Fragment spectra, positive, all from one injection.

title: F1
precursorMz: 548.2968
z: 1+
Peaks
55.0547 ... 5 C4H7+, 60.0448 ... 12 C2H6NO+, 60.0812 ... 5 C3H10N+, 67.0546 ... 17 C5H7+, 69.0702 ... 7 C5H9+, 79.0544 ... 10 C6H7+, 81.0700 ... 23 C6H9+, 86.0965 ... 25 C5H12N+,
88.0394 ... 87 C3H6NO2+, 91.0543 ... 7 C7H7+, 93.0699 ... 17 C7H9+, 95.0855 ... 22 C7H11+, 98.9842 ... 20 H4O4P+, 104.1070 ... 88 C5H14NO+, 105.0700 ... 8 C8H9+, 105.1104 ... 10,
106.0499 ... 53 C3H8NO3+, 107.0856 ... 12 C8H11+, 109.1013 ... 11 C8H13+, 119.0858 ... 6 C9H11+, 121.1013 ... 11 C9H13+, 123.1169 ... 5 C9H15+, 125.0000 ... 7 C2H6O4P+, 131.0859 ... 6 C10H11+,
133.1013 ... 5 C10H13+, 135.1170 ... 7 C10H15+, 155.0106 ... 15 C3H8O5P+, 173.0211 ... 15 C3H10O6P+, 184.0736 ... 100 C5H15NO4P+, 185.0771 ... 15, 271.2415 ... 8 C20H31+, 289.2520 ... 16 C20H33O+,
363.2894 ... 61 C23H39O3+, 364.2926 ... 20, 376.2851 ... 7 C23H38NO3+, 504.3455 ... 7
//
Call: Tentatively the lipid LPS 20:3 (C26H46NO9P, [M+H]+). Confidence 0.53. It comes off at 5.3 min.

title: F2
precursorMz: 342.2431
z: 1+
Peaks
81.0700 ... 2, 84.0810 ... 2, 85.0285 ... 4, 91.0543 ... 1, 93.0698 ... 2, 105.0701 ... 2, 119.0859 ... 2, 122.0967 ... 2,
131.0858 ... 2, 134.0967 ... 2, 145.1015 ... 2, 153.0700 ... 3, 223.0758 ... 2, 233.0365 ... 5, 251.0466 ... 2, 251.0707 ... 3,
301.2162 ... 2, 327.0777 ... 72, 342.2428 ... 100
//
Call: Ion formula probably C22H32NO2+. It comes off at 5.2 min.

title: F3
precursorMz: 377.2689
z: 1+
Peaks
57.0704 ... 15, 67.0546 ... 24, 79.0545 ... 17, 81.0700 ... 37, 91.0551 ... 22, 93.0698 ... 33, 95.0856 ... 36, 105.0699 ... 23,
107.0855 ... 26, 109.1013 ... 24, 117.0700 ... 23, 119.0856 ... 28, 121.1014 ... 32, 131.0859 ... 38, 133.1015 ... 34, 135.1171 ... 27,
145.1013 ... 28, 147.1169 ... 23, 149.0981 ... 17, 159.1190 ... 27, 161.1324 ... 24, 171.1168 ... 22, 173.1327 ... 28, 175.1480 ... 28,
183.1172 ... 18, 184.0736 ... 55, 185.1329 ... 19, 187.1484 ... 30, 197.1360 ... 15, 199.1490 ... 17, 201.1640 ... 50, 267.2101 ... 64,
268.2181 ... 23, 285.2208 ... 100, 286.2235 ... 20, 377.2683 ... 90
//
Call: Ranked ion formulas (unconfirmed): C23H37O4+ 0.81. Under C23H37O4+: assigned ions: 285.2208 C20H29O+, 267.2101 C20H27+, 201.1640 C15H21+, 199.1490 C15H19+, 187.1484 C14H19+, 185.1329 C14H17+, 183.1172 C14H15+, 175.1480 C13H19+, 173.1327 C13H17+, 171.1168 C13H15+, 161.1324 C12H17+, 147.1169 C11H15+, 145.1013 C11H13+, 135.1171 C10H15+, 133.1015 C10H13+, 131.0859 C10H11+, 121.1014 C9H13+, 119.0856 C9H11+, 117.0700 C9H9+, 109.1013 C8H13+, 107.0855 C8H11+, 105.0699 C8H9+, 95.0856 C7H11+, 93.0698 C7H9+, 91.0551 C7H7+, 81.0700 C6H9+, 79.0545 C6H7+, 67.0546 C5H7+, 57.0704 C4H9+. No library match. It comes off at 5.5 min.

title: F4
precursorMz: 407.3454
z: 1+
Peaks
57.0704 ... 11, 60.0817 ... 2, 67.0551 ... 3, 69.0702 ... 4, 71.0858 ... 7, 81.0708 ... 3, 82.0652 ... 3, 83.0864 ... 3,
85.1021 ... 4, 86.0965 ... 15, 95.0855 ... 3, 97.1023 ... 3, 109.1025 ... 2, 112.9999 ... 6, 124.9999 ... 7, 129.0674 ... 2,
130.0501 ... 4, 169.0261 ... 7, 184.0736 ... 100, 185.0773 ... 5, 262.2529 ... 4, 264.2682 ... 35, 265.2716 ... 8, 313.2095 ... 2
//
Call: By mass alone: 86.0965 C5H12N+, 71.0858 C5H11+, 57.0704 C4H9+. No formula scored well. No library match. It comes off at 5.3 min.

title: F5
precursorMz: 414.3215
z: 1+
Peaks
57.0704 ... 21 C4H9+, 71.0858 ... 47 C5H11+, 72.0897 ... 2, 81.0701 ... 3, 85.0284 ... 7 C4H5O2+, 85.1012 ... 27 C6H13+, 86.0965 ... 5, 89.0597 ... 61,
90.0640 ... 2, 93.0709 ... 7 C7H9+, 95.0866 ... 3, 107.0713 ... 2, 119.0856 ... 12 C9H11+, 121.0649 ... 68 C8H9O+, 122.0682 ... 6, 126.0235 ... 3,
128.0193 ... 2, 133.0861 ... 28, 134.0910 ... 2, 147.0807 ... 5 C10H11O+, 165.0911 ... 44 C10H13O2+, 166.0945 ... 5, 177.1122 ... 6, 183.1022 ... 4,
184.0736 ... 8, 209.1172 ... 12 C12H17O3+, 227.1316 ... 2, 247.2049 ... 5, 264.2721 ... 2, 271.1534 ... 100 C14H23O5+, 272.1569 ... 19, 291.2309 ... 6,
397.2950 ... 9 C23H41O5+ (NH3 lost), 398.3059 ... 2
//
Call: [M+NH4]+ of C23H40O5; a weak lead is nonoxynol 4, CCCCCCCCCc1ccc(OCCOCCOCCOCCO)cc1 or something close to it. Confidence 0.51. It comes off at 5.5 min.
Candidates for C23H40O5 [M+NH4]+, with the chance of each: CCCCCCC(C)(C)c1ccc(OCCOCCOCCOCCO)cc1, p=0.30; nonoxynol 4, CCCCCCCCCc1ccc(OCCOCCOCCOCCO)cc1, p=0.19; none of these, p=0.51

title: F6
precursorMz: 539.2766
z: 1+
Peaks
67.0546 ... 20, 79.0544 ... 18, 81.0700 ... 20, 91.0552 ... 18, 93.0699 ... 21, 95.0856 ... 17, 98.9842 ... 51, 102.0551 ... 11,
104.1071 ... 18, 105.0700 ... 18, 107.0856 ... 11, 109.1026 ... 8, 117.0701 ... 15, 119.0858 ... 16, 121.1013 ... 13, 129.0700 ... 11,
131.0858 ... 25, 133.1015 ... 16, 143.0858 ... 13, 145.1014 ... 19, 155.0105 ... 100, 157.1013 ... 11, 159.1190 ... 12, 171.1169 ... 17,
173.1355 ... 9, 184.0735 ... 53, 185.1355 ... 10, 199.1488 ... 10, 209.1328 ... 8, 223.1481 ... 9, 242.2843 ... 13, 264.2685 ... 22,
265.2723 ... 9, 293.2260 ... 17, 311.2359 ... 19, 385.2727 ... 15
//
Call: By mass alone: 171.1169 C13H15+, 157.1013 C12H13+, 145.1014 C11H13+, 143.0858 C11H11+, 133.1015 C10H13+, 131.0858 C10H11+, 129.0700 C10H9+, 121.1013 C9H13+, 119.0858 C9H11+, 117.0701 C9H9+, 107.0856 C8H11+, 105.0700 C8H9+, 104.1071 C5H14NO+, 102.0551 C4H8NO2+, 95.0856 C7H11+, 93.0699 C7H9+, 91.0552 C7H7+, 81.0700 C6H9+, 79.0544 C6H7+, 67.0546 C5H7+. No formula scored well. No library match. It comes off at 5.4 min.

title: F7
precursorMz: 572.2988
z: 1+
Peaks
55.0547 ... 6 C4H7+, 60.0448 ... 17 C2H6NO+, 67.0546 ... 23 C5H7+, 69.0703 ... 7 C5H9+, 79.0544 ... 18 C6H7+, 81.0700 ... 24 C6H9+, 86.0965 ... 10 C5H12N+, 88.0394 ... 100 C3H6NO2+,
91.0542 ... 18 C7H7+, 93.0699 ... 23 C7H9+, 95.0855 ... 22 C7H11+, 98.9842 ... 41 H4O4P+, 104.1070 ... 22 C5H14NO+, 105.0700 ... 16 C8H9+, 106.0500 ... 64 C3H8NO3+, 107.0856 ... 14 C8H11+,
109.1014 ... 9 C8H13+, 117.0700 ... 11 C9H9+, 119.0858 ... 20 C9H11+, 121.1013 ... 12 C9H13+, 131.0858 ... 20 C10H11+, 133.1014 ... 13 C10H13+, 135.1171 ... 8 C10H15+, 143.0857 ... 6 C11H11+,
145.1014 ... 15 C11H13+, 147.1170 ... 7 C11H15+, 155.0105 ... 19 C3H8O5P+, 159.1168 ... 12 C12H15+, 173.0210 ... 22 C3H10O6P+, 173.1327 ... 7 C13H17+, 184.0736 ... 58 C5H15NO4P+, 185.0769 ... 7,
201.1645 ... 6 C15H21+, 313.2788 ... 14 C22H35N+•, 387.2892 ... 48 C25H39O3+, 388.2931 ... 16
//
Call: Tentatively the lipid LPS 22:5 (C28H46NO9P, [M+H]+). Confidence 0.63. It comes off at 5.2 min.

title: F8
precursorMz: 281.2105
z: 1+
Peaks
55.0547 ... 8 C4H7+, 57.0704 ... 11 C4H9+, 67.0546 ... 13 C5H7+, 69.0702 ... 11 C5H9+, 71.0859 ... 100 C5H11+, 79.0545 ... 7 C6H7+, 81.0700 ... 22 C6H9+, 83.0857 ... 11 C6H11+,
91.0542 ... 10 C7H7+, 93.0709 ... 10 C7H9+, 95.0855 ... 18 C7H11+, 97.1013 ... 9 C7H13+, 99.0805 ... 89 C6H11O+, 100.0849 ... 8, 105.0700 ... 9 C8H9+, 107.0856 ... 14 C8H11+,
109.1013 ... 11 C8H13+, 119.0859 ... 7 C9H11+, 121.1013 ... 11 C9H13+, 129.0717 ... 9, 131.0859 ... 19 C10H11+, 133.1013 ... 8 C10H13+, 147.1171 ... 15 C11H15+, 149.0963 ... 25 C10H13O+,
151.1118 ... 17 C10H15O+, 165.1276 ... 13 C11H17O+, 171.1170 ... 12, 183.1172 ... 12 C14H15+ (C3H14O3 lost), 184.0735 ... 10, 199.1485 ... 17 C15H19+ (C2H10O3 lost), 223.1480 ... 31, 225.0850 ... 7,
242.2841 ... 30, 245.1907 ... 7 C17H25O+ (2 H2O lost), 263.2006 ... 15 C17H27O2+ (H2O lost), 265.1947 ... 39
//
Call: Tentatively the lipid FA 17:3;O (C17H28O3, [M+H]+). Confidence 0.62. It comes off at 5.2 min.

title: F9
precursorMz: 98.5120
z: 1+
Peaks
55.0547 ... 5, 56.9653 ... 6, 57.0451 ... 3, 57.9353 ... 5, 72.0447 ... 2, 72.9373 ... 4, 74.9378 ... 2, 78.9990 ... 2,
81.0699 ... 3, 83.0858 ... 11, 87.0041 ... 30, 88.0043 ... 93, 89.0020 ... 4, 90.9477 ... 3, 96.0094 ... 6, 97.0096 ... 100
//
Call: No formula scored well. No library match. It comes off at 5.2 min.

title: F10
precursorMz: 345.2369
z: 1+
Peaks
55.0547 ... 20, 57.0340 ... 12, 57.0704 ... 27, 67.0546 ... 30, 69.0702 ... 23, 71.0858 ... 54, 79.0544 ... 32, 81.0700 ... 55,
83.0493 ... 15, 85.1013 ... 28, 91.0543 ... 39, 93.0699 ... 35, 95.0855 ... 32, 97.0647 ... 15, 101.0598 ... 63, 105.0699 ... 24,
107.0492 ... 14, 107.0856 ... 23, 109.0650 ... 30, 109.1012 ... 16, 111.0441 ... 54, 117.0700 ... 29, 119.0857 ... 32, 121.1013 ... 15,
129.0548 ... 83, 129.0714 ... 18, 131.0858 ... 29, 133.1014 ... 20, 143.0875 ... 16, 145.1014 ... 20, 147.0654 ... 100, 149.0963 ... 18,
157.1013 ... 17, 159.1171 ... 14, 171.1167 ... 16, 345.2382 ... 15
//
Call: By mass alone: 171.1167 C13H15+, 159.1171 C12H15+, 157.1013 C12H13+, 145.1014 C11H13+, 133.1014 C10H13+, 131.0858 C10H11+, 121.1013 C9H13+, 119.0857 C9H11+, 117.0700 C9H9+, 109.1012 C8H13+, 107.0856 C8H11+, 105.0699 C8H9+, 95.0855 C7H11+, 93.0699 C7H9+, 91.0543 C7H7+, 85.1013 C6H13+, 81.0700 C6H9+, 79.0544 C6H7+, 71.0858 C5H11+, 69.0702 C5H9+, 67.0546 C5H7+, 57.0704 C4H9+, 57.0340 C3H5O+, 55.0547 C4H7+. Ranked ion formulas (unconfirmed): C17H33N2O5+ 0.21. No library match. It comes off at 5.4 min.

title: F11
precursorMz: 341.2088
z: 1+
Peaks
57.0704 ... 1 C4H9+, 67.0546 ... 5 C5H7+, 69.0703 ... 2 C5H9+, 71.0858 ... 1 C5H11+, 79.0545 ... 3 C6H7+, 81.0701 ... 4 C6H9+, 83.0859 ... 2 C6H11+, 91.0542 ... 3 C7H7+,
93.0699 ... 4 C7H9+, 95.0856 ... 5 C7H11+, 97.0649 ... 2 C6H9O+, 97.1013 ... 1 C7H13+, 105.0336 ... 4 C7H5O+, 105.0700 ... 2 C8H9+, 107.0504 ... 2, 107.0856 ... 2 C8H11+,
109.1013 ... 4 C8H13+, 117.0701 ... 2 C9H9+, 119.0858 ... 3 C9H11+, 121.1028 ... 2, 129.0704 ... 2 C10H9+, 131.0860 ... 3 C10H11+, 133.1012 ... 2 C10H13+, 135.1172 ... 1 C10H15+,
143.0878 ... 1, 145.1031 ... 1, 147.0826 ... 1, 147.1188 ... 1, 149.0981 ... 1, 163.0753 ... 7 C10H11O2+, 169.1038 ... 1, 263.2405 ... 1,
280.2679 ... 2, 283.2633 ... 1, 325.2195 ... 1, 341.2088 ... 100 precursor
//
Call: Ion C20H30NaO3+, likely [M+Na]+ of C20H30O3; structure open. A better scan would help confirm this. Confidence 0.87. It comes off at 5.4 min.

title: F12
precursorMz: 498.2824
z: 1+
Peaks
57.0704 ... 15 C4H9+, 60.0449 ... 7 C2H6NO+, 60.0812 ... 5 C3H10N+, 69.0702 ... 4 C5H9+, 71.0858 ... 12 C5H11+, 81.0701 ... 6 C6H9+, 83.0857 ... 6 C6H11+, 85.1013 ... 9 C6H13+,
86.0965 ... 18 C5H12N+, 87.0442 ... 6 C4H7O2+, 87.0998 ... 4, 88.0394 ... 67 C3H6NO2+, 95.0856 ... 11 C7H11+, 97.1013 ... 3, 98.9842 ... 11 H4O4P+, 104.1070 ... 74 C5H14NO+,
105.1104 ... 20, 106.0500 ... 31 C3H8NO3+, 109.1013 ... 6 C8H13+, 123.1171 ... 3, 125.0001 ... 6 C2H6O4P+, 155.0105 ... 36 C3H8O5P+, 173.0211 ... 7 C3H10O6P+, 184.0736 ... 89 C5H15NO4P+,
185.0772 ... 25, 186.0781 ... 8, 239.2373 ... 5 C16H31O+, 311.2573 ... 5 C19H35O3+, 313.2730 ... 100 C19H37O3+, 314.2763 ... 26, 315.2803 ... 3, 326.2682 ... 10 C19H36NO3+,
393.2404 ... 14 C19H38O6P+, 394.2436 ... 3, 447.3477 ... 4, 479.3330 ... 5
//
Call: Tentatively the lipid LPS 16:0 (C22H44NO9P, [M+H]+). A better scan would help confirm this. Confidence 0.52. It comes off at 5.3 min.

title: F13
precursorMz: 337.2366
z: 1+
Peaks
55.0547 ... 17 C4H7+, 57.0704 ... 23 C4H9+, 67.0546 ... 53 C5H7+, 69.0338 ... 38 C4H5O+, 69.0702 ... 42 C5H9+, 71.0860 ... 27 C5H11+, 79.0545 ... 21 C6H7+, 81.0701 ... 67 C6H9+,
83.0857 ... 18 C6H11+, 91.0543 ... 35 C7H7+, 93.0700 ... 47 C7H9+, 95.0855 ... 55 C7H11+, 105.0701 ... 34 C8H9+, 107.0857 ... 26 C8H11+, 109.1014 ... 28 C8H13+, 117.0700 ... 37 C9H9+,
119.0857 ... 30 C9H11+, 121.0663 ... 15, 121.1014 ... 29 C9H13+, 123.0822 ... 15, 123.1170 ... 22 C9H15+, 126.0222 ... 100, 129.0714 ... 15, 131.0859 ... 40 C10H11+,
133.1013 ... 29 C10H13+, 135.0823 ... 30, 135.1171 ... 16 C10H15+, 143.0859 ... 20 C11H11+, 145.1015 ... 23 C11H13+, 147.0806 ... 16 C10H11O+, 149.0983 ... 21, 157.1009 ... 16 C12H13+,
159.1169 ... 17 C12H15+, 161.0980 ... 15, 283.2101 ... 16, 301.2157 ... 40 C20H29O2+ (2 H2O lost)
//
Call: Ion C20H33O4+, likely [M+H]+ of C20H32O4; structure open. Confidence 0.72. It comes off at 5.2 min.

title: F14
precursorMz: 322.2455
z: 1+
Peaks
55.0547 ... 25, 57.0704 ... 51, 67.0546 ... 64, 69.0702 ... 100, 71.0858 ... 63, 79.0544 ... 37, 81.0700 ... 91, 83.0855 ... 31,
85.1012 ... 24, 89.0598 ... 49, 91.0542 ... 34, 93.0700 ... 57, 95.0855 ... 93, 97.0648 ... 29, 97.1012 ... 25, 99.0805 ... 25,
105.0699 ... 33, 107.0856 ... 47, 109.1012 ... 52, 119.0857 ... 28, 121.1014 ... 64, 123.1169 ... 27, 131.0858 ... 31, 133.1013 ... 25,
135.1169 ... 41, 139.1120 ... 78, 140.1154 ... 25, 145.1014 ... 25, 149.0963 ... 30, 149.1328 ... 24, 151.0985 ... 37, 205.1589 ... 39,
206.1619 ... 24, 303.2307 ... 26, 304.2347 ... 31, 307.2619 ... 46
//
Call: The ion is C20H33O3+. What was isolated is the M+1 isotope of that ion. Confidence 0.96. It comes off at 5.4 min.

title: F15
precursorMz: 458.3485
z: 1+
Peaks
57.0704 ... 21 C4H9+, 71.0858 ... 46 C5H11+, 72.0897 ... 4, 85.1012 ... 31 C6H13+, 87.0449 ... 4, 89.0597 ... 100, 90.0639 ... 5, 91.0550 ... 3,
93.0699 ... 7 C7H9+, 107.0713 ... 4, 119.0869 ... 4, 121.0649 ... 78 C8H9O+, 122.0681 ... 7, 133.0861 ... 70, 134.0894 ... 6, 135.0823 ... 4,
140.0700 ... 4, 147.0806 ... 13 C10H11O+, 148.0057 ... 4, 165.0910 ... 49 C10H13O2+, 166.0942 ... 7, 177.1120 ... 12, 209.1172 ... 19 C12H17O3+, 210.1241 ... 5,
227.1276 ... 5 C12H19O4+, 247.2053 ... 18 C17H27O+, 248.2126 ... 4, 291.2309 ... 21, 292.2388 ... 4, 315.1273 ... 3, 315.1445 ... 4, 315.1797 ... 92 C16H27O6+,
316.1829 ... 21, 441.3213 ... 21 C25H45O6+ (NH3 lost), 442.3250 ... 8, 447.3557 ... 4
//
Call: [M+NH4]+ of C25H44O6; a weak lead is CCCCCCCCCc1ccc(OCCOCCOCCOCCOCCO)cc1 or something close to it. Class: Benzene and substituted derivatives. Confidence 0.51. It comes off at 5.5 min.
Candidates for C25H44O6 [M+NH4]+, with the chance of each: CCCCCCC(C)(C)c1ccc(OCCOCCOCCOCCOCCO)cc1, p=0.28; CCCCCCCCCc1ccc(OCCOCCOCCOCCOCCO)cc1, p=0.14; none of these, p=0.58

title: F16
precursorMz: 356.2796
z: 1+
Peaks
57.0704 ... 49 C4H9+, 58.0741 ... 2, 59.0613 ... 3, 69.0709 ... 2, 71.0863 ... 3, 81.0702 ... 3, 83.0864 ... 3, 89.0597 ... 31,
93.0699 ... 7 C7H9+, 95.0501 ... 3, 95.0866 ... 4 C7H11+, 97.1021 ... 3, 109.1014 ... 3, 121.0650 ... 52 C8H9O+, 122.0685 ... 6, 133.0861 ... 16,
139.0755 ... 6 C8H11O2+, 147.0827 ... 3, 165.0912 ... 45 C10H13O2+, 166.0943 ... 4, 184.0735 ... 8, 209.1178 ... 4, 227.1278 ... 100 C12H19O4+, 228.1310 ... 16,
264.2683 ... 5 C18H34N+ (C2H4O4 lost), 317.2085 ... 6
//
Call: Likely CC(C)(C)CC(C)(C)c1ccc(OCCOCCOCCO)cc1 (C20H34O4, [M+NH4]+). Class: Benzene and substituted derivatives. Confidence 0.71. It comes off at 5.3 min.
Candidates for C20H34O4 [M+NH4]+, with the chance of each: CC(C)(C)CC(C)(C)c1ccc(OCCOCCOCCO)cc1, p=0.71; none of these, p=0.29

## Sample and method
Source: Mus musculus
Mass spectrometer: Q-Exactive
Preparation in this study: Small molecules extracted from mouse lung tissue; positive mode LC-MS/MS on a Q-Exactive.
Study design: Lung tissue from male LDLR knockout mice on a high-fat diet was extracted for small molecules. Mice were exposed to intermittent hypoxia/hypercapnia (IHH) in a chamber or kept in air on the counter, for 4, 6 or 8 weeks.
This injection: latitude and longitude as deposited: 32.84 N, 117.26 W; treatment: air control; genotype: LDLR knockout; time: 4 weeks; medium: high-fat diet; material: lung tissue; setting: On counter; method: positive mode LC-MS/MS, Q-Exactive
Data set: Mouse Lung Tissue Extract
